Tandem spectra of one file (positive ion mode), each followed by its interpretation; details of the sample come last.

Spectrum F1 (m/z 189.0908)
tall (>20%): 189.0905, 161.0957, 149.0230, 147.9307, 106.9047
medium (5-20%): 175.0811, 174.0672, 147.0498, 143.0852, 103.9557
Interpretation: Low-mass fragments fit 161.0957 C11H13O+, 143.0852 C11H11+. Formula: undetermined. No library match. Retention time: 31.8 min.

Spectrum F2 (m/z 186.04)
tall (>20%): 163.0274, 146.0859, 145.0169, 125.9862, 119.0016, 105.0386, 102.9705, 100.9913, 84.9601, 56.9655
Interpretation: Formula: undetermined. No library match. Retention time: 31.8 min.

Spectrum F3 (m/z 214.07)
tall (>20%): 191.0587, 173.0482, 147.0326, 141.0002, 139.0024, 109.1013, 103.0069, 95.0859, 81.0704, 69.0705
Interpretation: Formula: undetermined. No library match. Retention time: 31.9 min.

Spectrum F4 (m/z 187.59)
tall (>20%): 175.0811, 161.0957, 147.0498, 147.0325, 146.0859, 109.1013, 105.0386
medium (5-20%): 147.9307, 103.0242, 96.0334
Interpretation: Formula: undetermined. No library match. Retention time: 31.9 min.

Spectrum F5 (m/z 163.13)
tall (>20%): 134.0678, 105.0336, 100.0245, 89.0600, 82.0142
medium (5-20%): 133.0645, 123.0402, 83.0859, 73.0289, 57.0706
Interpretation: Low-mass fragments fit 89.0600 C4H9O2+. Formula: undetermined. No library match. Retention time: 31.9 min.

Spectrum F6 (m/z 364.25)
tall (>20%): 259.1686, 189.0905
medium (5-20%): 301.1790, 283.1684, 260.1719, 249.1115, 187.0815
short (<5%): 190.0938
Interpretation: Formula: undetermined. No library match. Retention time: 31.9 min.

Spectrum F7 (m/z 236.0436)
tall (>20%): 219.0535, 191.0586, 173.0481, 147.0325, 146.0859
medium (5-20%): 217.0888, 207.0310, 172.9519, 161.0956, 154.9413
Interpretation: Formula: undetermined. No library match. Retention time: 32.0 min.

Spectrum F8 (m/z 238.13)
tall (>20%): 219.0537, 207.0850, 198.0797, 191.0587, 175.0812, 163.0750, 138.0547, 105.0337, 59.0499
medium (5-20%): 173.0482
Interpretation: Formula: undetermined. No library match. Retention time: 32.0 min.

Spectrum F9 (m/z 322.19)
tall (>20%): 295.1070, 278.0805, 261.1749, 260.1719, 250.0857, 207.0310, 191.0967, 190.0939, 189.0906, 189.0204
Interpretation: Formula: undetermined. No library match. Retention time: 32.0 min.

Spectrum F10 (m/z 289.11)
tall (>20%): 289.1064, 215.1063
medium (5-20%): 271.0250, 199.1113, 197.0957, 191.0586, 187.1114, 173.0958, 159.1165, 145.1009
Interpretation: Low-mass fragments fit 159.1165 C12H15+, 145.1009 C11H13+. Formula: undetermined. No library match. Retention time: 32.0 min.

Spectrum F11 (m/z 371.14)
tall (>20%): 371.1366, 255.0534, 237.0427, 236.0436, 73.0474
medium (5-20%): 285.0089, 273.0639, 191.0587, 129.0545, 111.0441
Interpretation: Low-mass fragments fit 129.0545 C6H9O3+, 111.0441 C6H7O2+. Formula: undetermined. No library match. Retention time: 32.0 min.

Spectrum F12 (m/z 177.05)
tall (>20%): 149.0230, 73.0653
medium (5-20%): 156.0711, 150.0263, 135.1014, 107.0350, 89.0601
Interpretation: Low-mass fragments fit 107.0350 C4H3N4+. Formula: undetermined. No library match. Retention time: 32.1 min.

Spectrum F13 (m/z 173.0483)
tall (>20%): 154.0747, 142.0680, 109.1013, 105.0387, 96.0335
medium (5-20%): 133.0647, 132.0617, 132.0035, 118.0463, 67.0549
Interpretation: Formula: undetermined. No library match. Retention time: 32.1 min.

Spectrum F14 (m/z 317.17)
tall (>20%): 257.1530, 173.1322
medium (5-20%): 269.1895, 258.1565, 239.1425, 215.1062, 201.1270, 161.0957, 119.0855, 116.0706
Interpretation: Low-mass fragments fit 119.0855 C9H11+, 116.0706 C5H10NO2+. Formula: undetermined. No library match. Retention time: 32.1 min.

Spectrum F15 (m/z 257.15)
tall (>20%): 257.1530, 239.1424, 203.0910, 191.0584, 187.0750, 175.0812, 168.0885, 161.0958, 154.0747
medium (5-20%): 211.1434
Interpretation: Formula: undetermined. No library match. Retention time: 32.1 min.

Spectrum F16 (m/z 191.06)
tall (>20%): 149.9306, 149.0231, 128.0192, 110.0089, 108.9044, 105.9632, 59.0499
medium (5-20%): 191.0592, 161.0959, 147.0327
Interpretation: Formula: undetermined. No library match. Retention time: 32.1 min.

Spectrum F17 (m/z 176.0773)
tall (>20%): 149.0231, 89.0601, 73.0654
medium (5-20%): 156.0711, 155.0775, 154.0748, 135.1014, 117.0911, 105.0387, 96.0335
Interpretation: Formula: undetermined. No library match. Retention time: 32.2 min.

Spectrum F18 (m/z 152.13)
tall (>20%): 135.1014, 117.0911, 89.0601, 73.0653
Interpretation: Formula: undetermined. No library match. Retention time: 32.3 min.

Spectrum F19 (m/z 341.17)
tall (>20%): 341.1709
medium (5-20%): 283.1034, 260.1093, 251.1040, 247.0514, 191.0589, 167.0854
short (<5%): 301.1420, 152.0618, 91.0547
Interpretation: Probably not a sample metabolite as such: calcium adduct ion, CaC13H33O5S+. Retention time: 32.3 min.

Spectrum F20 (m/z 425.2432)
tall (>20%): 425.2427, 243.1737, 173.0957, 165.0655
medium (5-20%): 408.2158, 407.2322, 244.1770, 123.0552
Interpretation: Low-mass fragments fit 123.0552 C6H7N2O+. Formula: undetermined. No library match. Retention time: 32.3 min.

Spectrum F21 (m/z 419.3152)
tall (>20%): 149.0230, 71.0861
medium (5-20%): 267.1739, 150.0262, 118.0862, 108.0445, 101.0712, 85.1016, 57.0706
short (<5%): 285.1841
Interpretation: Low-mass fragments fit 118.0862 C5H12NO2+, 108.0445 C6H6NO+, 101.0712 C4H9N2O+. Formula: undetermined. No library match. Retention time: 32.3 min.

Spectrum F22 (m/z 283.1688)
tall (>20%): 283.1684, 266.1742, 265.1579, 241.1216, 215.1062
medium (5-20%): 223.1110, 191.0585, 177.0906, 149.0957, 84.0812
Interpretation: Probably not a sample metabolite as such: calcium adduct ion, CaC11H28N2O2Na+. Retention time: 32.4 min.

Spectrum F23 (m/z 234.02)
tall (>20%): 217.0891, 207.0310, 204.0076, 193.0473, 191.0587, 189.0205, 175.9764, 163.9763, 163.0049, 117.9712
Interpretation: Probably not a sample metabolite as such: iron adduct ion, FeC7H14O5+. Retention time: 32.4 min.

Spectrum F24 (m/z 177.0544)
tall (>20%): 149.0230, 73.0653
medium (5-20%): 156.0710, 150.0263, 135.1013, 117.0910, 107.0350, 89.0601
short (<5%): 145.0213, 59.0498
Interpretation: Low-mass fragments fit 89.0601 C4H9O2+. Formula: undetermined. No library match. Retention time: 32.4 min.

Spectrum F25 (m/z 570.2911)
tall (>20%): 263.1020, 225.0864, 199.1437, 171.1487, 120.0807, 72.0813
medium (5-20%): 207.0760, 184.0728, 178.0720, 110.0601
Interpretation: Low-mass fragments fit 171.1487 C9H19N2O+, 120.0807 C8H10N+, 110.0601 C6H8NO+. Formula: undetermined. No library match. Retention time: 32.4 min.

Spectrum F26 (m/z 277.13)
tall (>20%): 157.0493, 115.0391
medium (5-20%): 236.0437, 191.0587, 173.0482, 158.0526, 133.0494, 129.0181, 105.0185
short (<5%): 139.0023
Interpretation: Low-mass fragments fit 133.0494 C5H9O4+, 129.0181 C5H5O4+, 115.0391 C5H7O3+, 105.0185 C3H5O4+. Formula: undetermined. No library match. Retention time: 32.4 min.

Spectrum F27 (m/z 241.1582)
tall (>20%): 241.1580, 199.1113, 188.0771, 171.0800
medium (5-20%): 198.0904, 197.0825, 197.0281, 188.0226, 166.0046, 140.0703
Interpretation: Formula: undetermined. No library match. Retention time: 32.5 min.

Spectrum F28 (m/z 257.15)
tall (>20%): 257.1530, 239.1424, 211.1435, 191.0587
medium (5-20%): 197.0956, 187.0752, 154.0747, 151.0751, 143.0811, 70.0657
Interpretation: Low-mass fragments fit 151.0751 C9H11O2+, 143.0811 C6H11N2O2+. Formula: undetermined. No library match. Retention time: 32.5 min.

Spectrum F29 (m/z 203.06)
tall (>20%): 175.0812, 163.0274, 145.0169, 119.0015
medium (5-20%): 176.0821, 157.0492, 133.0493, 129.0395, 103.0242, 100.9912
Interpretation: Formula: undetermined. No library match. Retention time: 32.5 min.

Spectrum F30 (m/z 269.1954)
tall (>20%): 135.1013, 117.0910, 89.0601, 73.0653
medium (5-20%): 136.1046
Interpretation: Possibly a dimer of the ion at 135.1013. Low-mass fragments fit 135.1013 C6H15O3+. Formula: undetermined. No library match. Retention time: 32.5 min.

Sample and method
Organism: Aspergillus wentii
Instrument: Q Exactive
Title: FAC-MS A terreus
Keywords: FAC-MS
Accession: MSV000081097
